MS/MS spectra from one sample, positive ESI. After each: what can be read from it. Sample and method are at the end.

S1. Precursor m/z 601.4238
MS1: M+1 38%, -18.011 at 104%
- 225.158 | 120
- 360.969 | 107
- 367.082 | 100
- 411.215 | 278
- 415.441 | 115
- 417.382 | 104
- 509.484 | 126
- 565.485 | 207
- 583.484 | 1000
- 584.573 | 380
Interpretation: Tentative composition C40H57O4+. A better scan would help confirm this. Much of the strong signal is not assigned to this ion. It comes off at 94.1 min. Collision energy 35.

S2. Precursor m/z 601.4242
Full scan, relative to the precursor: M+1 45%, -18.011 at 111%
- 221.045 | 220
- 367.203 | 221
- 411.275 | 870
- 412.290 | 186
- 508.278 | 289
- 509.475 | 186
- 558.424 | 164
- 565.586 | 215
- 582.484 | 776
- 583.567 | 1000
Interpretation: Tentative composition C40H57O4+. A better scan would help confirm this. Much of the strong signal is not assigned to this ion. It comes off at 93.9 min. Collision energy 35.

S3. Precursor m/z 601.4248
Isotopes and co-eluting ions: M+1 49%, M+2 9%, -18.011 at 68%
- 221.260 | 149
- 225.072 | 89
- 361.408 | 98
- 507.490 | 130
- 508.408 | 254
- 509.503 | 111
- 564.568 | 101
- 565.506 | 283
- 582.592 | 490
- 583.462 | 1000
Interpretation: Tentative composition C40H57O4+. Much of the strong signal is not assigned to this ion. It comes off at 91.5 min. Collision energy 35.

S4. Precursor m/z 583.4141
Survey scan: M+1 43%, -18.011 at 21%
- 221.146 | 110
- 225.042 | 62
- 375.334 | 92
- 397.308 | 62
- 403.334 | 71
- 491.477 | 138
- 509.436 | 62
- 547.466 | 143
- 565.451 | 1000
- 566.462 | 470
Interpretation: Tentative composition C40H55O3+. This ion alone may not settle the call. Much of the strong signal is not assigned to this ion. It comes off at 94.1 min. Collision energy 35.

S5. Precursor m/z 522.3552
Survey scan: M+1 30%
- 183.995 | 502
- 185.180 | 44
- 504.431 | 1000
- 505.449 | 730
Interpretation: Tentative composition C26H53NO7P+. Much of the strong signal is not assigned to this ion. It comes off at 93.3 min. Collision energy 35.

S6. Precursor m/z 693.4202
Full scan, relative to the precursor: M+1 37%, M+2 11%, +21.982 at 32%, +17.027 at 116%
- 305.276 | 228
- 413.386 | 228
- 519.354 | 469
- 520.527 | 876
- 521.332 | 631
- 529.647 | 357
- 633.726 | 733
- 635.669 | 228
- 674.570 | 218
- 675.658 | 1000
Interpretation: Tentative composition C38H61O11+. Much of the strong signal is not assigned to this ion. It comes off at 95.4 min. Collision energy 35.

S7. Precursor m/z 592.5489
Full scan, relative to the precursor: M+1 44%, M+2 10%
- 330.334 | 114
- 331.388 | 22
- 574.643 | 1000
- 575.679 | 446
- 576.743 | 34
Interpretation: Likely inorganic or metal-containing ion. It comes off at 101.2 min. Collision energy 35.

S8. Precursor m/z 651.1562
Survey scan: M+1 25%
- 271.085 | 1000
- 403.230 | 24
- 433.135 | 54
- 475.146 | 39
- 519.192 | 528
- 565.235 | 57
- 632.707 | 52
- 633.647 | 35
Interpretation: Ranked ion formulas (unconfirmed): C21H37N2O17P2+ 0.46. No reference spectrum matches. It comes off at 97.0 min. Collision energy 35.

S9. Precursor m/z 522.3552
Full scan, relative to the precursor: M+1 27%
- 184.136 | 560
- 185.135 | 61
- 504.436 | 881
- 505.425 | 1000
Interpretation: Tentative composition C26H53NO7P+. A better scan would help confirm this. Much of the strong signal is not assigned to this ion. It comes off at 93.2 min. Collision energy 35.

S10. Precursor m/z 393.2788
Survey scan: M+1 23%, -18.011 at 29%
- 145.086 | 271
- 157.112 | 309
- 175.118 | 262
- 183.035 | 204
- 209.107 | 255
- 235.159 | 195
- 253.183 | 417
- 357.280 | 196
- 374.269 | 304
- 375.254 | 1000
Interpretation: No formula scored well. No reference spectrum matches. It comes off at 101.7 min. Collision energy 35.

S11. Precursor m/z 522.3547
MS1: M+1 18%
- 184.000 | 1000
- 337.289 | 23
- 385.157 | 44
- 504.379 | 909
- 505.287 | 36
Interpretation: Tentative composition C26H53NO7P+. A better scan would help confirm this. It comes off at 90.8 min. Collision energy 35.
Annotated peaks: m/z 184.000 C3H7NO6P+

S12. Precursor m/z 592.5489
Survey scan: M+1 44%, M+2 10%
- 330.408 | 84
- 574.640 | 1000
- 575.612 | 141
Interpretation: Likely inorganic or metal-containing ion. A better scan would help confirm this. It comes off at 101.2 min. Collision energy 35.

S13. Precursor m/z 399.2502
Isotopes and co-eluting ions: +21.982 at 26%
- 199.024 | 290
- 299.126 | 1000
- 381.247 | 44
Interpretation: Ranked ion formulas (unconfirmed): C18H40O7P+ 0.53. Top candidate: [M+H]+ of C18H39O7P. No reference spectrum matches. It comes off at 91.3 min. Collision energy 35.

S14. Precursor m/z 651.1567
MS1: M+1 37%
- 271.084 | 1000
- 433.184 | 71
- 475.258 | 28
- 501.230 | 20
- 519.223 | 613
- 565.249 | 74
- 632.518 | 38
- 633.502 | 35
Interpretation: Composition C29H31O17+; not identified further. A better scan would help confirm this. Much of the strong signal is not assigned to this ion. It comes off at 95.9 min. Collision energy 35.

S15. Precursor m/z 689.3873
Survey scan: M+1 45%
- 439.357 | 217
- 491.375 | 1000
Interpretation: Ranked ion formulas (unconfirmed): C31H62O14P+ 0.27; C36H58NaO11+ 0.23. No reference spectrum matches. It comes off at 92.0 min. Collision energy 35.

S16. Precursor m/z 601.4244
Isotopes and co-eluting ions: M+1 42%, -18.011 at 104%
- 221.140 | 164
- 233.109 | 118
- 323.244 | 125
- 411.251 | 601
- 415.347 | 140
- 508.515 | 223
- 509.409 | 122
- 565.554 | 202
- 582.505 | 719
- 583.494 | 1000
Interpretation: Tentative composition C40H57O4+. A better scan would help confirm this. Much of the strong signal is not assigned to this ion. It comes off at 94.0 min. Collision energy 35.

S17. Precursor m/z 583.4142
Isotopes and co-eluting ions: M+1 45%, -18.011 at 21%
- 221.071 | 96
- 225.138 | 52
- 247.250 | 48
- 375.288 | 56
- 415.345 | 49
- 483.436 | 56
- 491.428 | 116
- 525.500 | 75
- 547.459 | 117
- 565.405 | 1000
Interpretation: Tentative composition C40H55O3+. It comes off at 91.7 min. Collision energy 35.
Annotated peaks: m/z 375.288 C24H39O3+ | m/z 565.405 C40H53O2+

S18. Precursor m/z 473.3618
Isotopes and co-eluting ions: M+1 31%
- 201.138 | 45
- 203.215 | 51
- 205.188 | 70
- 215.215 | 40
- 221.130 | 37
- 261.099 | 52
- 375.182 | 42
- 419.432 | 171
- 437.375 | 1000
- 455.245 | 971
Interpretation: Tentative composition C30H49O4+. A better scan would help confirm this. Much of the strong signal is not assigned to this ion. It comes off at 97.0 min. Collision energy 35.

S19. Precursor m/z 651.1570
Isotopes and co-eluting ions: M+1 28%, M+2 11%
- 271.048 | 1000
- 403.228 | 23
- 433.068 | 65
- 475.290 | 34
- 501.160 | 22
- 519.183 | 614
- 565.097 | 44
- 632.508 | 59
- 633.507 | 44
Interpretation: Ranked ion formulas (unconfirmed): C21H37N2O17P2+ 0.08. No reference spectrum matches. It comes off at 98.5 min. Collision energy 35.

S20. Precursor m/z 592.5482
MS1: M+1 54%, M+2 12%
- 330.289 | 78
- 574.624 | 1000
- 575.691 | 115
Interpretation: Likely inorganic or metal-containing ion. It comes off at 101.3 min. Collision energy 35.

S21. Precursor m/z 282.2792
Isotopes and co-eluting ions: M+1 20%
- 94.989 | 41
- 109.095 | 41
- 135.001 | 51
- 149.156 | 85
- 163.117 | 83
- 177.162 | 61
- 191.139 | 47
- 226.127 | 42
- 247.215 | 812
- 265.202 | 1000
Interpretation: Tentative composition C18H36NO+. Much of the strong signal is not assigned to this ion. It comes off at 104.8 min. Collision energy 35.

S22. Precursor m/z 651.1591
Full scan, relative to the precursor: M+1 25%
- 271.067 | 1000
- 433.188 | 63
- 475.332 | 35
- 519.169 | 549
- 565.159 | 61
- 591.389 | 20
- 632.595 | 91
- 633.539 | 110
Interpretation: Ranked ion formulas (unconfirmed): C26H35O17S+ 0.72. Top candidate: [M+H]+ of C26H34O17S. Under C26H35O17S+: main product ions: 565.159 C23H33O14S+, 519.169 C22H31O14+, 271.067 C8H15O10+. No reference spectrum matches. It comes off at 101.1 min. Collision energy 35.

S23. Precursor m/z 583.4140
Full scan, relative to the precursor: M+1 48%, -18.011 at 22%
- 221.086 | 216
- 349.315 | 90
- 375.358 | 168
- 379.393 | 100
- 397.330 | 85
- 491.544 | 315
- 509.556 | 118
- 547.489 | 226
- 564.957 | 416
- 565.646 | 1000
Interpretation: Tentative composition C40H55O3+. This ion alone may not settle the call. Much of the strong signal is not assigned to this ion. It comes off at 93.9 min. Collision energy 35.

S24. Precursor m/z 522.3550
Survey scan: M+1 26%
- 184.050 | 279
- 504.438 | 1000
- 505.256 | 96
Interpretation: Tentative composition C26H53NO7P+. Much of the strong signal is not assigned to this ion. It comes off at 92.5 min. Collision energy 35.

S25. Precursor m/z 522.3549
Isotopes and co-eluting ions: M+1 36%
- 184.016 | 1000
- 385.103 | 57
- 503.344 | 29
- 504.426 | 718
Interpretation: Tentative composition C26H53NO7P+. A better scan would help confirm this. It comes off at 90.8 min. Collision energy 35.
Annotated peaks: m/z 184.016 C7H7NO3P+

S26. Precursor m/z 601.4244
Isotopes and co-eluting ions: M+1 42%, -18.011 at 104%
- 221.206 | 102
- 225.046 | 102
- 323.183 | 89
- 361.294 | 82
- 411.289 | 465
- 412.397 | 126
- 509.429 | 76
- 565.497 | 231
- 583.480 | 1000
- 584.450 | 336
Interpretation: Tentative composition C40H57O4+. A better scan would help confirm this. Much of the strong signal is not assigned to this ion. It comes off at 94.1 min. Collision energy 35.

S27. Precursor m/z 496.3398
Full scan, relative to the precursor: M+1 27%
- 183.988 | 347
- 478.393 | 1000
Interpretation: Tentative composition C24H51NO7P+. Much of the strong signal is not assigned to this ion. It comes off at 91.1 min. Collision energy 35.

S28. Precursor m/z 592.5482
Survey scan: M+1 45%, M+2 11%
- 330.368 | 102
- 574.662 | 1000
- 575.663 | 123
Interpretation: Likely inorganic or metal-containing ion. It comes off at 101.1 min. Collision energy 35.

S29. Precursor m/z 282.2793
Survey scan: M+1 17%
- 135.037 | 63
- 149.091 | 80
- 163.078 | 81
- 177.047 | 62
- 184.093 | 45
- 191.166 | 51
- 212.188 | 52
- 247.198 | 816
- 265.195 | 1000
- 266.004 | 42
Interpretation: Tentative composition C18H36NO+. A better scan would help confirm this. Much of the strong signal is not assigned to this ion. It comes off at 91.9 min. Collision energy 35.

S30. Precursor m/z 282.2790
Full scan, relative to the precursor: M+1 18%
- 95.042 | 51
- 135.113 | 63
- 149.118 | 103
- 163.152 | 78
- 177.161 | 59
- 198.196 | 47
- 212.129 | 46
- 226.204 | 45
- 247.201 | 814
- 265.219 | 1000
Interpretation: Tentative composition C18H36NO+. Much of the strong signal is not assigned to this ion. It comes off at 90.9 min. Collision energy 35.

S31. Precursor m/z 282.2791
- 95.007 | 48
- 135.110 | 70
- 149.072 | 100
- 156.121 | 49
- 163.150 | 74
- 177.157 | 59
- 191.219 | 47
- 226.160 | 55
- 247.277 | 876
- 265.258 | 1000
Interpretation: Tentative composition C18H36NO+. Much of the strong signal is not assigned to this ion. It comes off at 90.8 min. Collision energy 35.

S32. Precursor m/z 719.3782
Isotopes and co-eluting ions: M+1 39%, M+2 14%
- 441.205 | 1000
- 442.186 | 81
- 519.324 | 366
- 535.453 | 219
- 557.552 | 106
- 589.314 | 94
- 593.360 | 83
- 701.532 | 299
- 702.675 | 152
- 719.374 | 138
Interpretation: Ranked ion formulas (unconfirmed): C34H59N2O12S+ 0.18. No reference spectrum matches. It comes off at 96.3 min. Collision energy 35.

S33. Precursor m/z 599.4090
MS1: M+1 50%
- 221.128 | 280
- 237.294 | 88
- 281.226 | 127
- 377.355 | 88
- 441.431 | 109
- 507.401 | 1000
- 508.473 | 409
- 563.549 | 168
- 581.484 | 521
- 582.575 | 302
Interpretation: Tentative composition C40H55O4+. Much of the strong signal is not assigned to this ion. It comes off at 104.1 min. Collision energy 35.

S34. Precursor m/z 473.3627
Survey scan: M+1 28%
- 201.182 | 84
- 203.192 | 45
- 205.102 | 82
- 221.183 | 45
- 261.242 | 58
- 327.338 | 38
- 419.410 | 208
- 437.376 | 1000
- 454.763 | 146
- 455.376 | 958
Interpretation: Tentative composition C30H49O4+. Much of the strong signal is not assigned to this ion. It comes off at 97.0 min. Collision energy 35.

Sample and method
Listed for the study as a whole: Petroselinum crispum, blank sample
MS platform: LTQ-FT (Thermo Fisher Scientific)
Sample: tissue: shoot; organism: Petroselinum crispum; treatment: cultivation shelf grown; cultivar: Paramount
Dataset: LC-MS analysis of parsley
